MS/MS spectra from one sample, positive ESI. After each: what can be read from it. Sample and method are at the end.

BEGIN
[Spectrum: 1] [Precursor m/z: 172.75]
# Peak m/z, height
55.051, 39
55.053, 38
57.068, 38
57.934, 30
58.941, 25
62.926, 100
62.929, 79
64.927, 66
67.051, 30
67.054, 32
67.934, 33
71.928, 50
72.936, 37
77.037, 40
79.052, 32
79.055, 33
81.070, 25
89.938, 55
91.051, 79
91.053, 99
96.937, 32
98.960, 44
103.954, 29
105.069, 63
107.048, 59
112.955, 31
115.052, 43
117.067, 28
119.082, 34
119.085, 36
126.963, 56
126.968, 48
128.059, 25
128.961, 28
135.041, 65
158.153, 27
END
No confident match or formula. Retention time: 29.5 min.

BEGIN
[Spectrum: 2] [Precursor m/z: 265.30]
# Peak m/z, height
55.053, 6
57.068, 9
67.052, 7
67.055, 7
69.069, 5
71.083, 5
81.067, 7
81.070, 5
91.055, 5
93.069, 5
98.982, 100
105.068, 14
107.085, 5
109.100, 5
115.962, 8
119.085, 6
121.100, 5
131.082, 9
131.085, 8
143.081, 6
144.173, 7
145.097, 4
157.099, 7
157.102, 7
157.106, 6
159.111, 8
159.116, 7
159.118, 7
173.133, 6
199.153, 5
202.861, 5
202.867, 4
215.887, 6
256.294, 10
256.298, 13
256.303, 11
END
No confident match or formula. Retention time: 29.5 min.

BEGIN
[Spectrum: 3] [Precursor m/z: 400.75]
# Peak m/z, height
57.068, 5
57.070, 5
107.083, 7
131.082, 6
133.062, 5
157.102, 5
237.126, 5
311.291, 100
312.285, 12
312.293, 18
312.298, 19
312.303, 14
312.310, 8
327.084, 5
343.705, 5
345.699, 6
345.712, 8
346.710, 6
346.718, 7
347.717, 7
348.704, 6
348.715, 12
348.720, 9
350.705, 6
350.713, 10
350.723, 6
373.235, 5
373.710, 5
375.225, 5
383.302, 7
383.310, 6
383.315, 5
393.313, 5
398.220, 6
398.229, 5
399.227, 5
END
By mass alone: 57.070 C4H9+. Retention time: 29.5 min.

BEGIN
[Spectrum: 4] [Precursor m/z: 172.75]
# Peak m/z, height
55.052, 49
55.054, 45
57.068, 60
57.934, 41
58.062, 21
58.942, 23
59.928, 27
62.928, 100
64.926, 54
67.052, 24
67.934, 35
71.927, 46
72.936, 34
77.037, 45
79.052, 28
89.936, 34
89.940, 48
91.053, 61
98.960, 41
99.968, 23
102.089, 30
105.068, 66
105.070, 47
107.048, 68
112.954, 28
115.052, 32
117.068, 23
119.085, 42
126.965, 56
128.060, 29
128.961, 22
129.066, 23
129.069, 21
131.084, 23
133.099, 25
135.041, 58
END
No confident match or formula. Retention time: 29.5 min.

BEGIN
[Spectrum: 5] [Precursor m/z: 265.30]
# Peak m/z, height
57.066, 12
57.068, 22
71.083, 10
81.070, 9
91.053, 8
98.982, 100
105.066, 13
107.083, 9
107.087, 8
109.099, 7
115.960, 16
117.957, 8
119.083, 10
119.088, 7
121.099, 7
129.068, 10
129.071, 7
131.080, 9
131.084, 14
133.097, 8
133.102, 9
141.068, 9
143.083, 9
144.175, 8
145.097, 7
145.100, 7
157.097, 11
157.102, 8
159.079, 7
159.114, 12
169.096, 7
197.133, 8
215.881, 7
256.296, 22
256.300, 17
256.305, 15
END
Unassigned. Retention time: 29.5 min.

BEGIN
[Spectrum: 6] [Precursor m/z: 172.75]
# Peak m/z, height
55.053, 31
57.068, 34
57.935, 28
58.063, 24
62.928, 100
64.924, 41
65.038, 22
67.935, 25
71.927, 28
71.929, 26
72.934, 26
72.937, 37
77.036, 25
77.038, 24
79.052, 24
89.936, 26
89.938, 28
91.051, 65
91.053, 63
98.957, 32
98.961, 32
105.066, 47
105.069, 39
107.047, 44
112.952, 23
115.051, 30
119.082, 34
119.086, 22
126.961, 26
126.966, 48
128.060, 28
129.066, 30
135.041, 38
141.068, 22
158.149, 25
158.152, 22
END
Unassigned. Retention time: 29.5 min.

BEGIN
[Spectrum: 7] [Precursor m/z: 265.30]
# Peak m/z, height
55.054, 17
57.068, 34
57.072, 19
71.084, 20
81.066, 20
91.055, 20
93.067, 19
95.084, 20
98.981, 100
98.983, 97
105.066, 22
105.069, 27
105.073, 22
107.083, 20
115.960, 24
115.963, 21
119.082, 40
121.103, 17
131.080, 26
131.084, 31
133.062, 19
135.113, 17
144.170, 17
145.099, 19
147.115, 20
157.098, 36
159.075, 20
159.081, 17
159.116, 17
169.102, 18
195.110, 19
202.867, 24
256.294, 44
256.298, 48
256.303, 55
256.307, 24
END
By mass alone: 55.054 C4H7+. Retention time: 29.5 min.

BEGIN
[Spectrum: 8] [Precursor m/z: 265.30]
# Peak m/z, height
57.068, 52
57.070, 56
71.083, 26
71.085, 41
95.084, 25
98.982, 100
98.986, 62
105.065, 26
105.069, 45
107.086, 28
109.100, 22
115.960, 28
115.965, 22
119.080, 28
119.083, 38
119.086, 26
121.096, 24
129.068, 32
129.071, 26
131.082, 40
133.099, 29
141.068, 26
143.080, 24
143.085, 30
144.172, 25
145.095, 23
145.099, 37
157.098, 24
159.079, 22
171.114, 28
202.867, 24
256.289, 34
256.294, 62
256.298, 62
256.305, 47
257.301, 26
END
By mass alone: 57.070 C4H9+. Retention time: 29.5 min.

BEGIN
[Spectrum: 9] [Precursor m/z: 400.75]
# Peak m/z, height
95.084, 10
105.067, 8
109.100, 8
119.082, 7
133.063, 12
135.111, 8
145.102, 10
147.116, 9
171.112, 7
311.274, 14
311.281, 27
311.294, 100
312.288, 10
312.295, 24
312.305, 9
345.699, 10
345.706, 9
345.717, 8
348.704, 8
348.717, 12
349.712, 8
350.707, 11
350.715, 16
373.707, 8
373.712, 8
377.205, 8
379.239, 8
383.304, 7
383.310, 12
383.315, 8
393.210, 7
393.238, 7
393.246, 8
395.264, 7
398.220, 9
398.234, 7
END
By mass alone: 119.082 C4H11N2O2+. Retention time: 29.5 min.

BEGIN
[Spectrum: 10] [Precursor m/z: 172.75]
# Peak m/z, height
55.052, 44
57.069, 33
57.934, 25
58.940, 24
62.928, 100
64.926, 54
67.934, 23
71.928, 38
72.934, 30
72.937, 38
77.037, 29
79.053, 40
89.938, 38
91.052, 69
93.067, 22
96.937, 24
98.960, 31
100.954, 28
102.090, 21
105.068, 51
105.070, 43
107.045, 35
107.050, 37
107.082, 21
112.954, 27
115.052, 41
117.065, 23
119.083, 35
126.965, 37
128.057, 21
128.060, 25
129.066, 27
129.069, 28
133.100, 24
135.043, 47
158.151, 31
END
Unassigned. Retention time: 29.5 min.

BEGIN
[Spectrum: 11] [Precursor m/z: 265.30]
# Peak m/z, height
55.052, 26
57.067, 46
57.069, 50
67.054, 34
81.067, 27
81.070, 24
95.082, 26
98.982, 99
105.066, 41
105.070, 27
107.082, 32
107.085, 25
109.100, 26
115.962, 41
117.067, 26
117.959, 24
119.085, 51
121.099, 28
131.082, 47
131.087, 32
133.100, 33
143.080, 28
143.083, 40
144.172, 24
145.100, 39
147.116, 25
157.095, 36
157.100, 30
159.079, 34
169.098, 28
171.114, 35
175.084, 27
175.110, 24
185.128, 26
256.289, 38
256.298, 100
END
Unknown. Retention time: 29.5 min.

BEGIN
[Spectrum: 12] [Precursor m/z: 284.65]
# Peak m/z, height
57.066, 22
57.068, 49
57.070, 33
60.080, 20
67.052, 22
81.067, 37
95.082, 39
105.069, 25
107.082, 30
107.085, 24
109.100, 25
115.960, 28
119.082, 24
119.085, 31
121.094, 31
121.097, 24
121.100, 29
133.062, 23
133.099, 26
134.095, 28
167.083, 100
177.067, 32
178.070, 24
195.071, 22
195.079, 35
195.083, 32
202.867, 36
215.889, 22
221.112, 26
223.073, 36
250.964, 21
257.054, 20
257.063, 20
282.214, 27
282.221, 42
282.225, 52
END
By mass alone: 57.070 C4H9+. Retention time: 29.5 min.

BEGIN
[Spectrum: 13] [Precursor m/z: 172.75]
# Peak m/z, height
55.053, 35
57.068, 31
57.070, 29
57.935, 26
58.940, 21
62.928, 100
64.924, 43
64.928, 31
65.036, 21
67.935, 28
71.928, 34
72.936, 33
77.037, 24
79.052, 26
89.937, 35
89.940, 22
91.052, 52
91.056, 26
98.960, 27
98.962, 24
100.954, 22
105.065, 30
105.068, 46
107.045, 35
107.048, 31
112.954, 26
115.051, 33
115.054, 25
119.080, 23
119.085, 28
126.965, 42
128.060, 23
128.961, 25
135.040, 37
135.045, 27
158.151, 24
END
No confident match or formula. Retention time: 29.5 min.

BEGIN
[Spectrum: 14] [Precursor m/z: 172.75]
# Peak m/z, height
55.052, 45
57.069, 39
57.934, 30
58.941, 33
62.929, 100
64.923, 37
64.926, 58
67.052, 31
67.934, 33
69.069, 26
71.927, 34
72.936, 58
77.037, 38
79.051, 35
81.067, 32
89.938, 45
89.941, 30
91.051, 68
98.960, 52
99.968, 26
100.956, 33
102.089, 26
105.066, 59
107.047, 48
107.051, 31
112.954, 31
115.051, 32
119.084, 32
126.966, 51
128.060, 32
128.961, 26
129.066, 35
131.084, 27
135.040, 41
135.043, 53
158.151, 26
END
Not annotated. Retention time: 29.5 min.

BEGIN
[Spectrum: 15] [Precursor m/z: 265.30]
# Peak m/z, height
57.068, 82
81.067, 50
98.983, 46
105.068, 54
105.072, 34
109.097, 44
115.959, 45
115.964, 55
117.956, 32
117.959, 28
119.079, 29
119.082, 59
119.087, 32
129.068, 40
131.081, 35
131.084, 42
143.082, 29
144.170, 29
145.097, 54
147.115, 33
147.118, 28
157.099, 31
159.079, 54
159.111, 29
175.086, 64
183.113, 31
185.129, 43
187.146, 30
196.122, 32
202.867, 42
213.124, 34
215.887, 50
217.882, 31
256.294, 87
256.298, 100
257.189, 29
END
No confident match or formula. Retention time: 29.5 min.

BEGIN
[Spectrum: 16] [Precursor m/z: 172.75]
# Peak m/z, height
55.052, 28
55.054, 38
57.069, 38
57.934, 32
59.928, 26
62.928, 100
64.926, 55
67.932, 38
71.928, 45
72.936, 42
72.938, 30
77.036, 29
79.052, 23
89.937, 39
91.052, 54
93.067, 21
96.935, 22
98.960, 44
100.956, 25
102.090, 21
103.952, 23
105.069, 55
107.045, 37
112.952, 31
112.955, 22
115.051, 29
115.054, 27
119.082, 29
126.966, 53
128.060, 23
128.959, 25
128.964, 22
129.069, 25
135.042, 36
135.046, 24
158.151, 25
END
Not annotated. Retention time: 29.5 min.

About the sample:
Organism listed for the study: Water
Preparation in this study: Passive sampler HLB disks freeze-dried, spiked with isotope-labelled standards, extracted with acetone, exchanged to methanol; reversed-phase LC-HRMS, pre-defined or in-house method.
Material: drinking water passive sampler extract
Method: in-house method, reversed-phase LC-HRMS
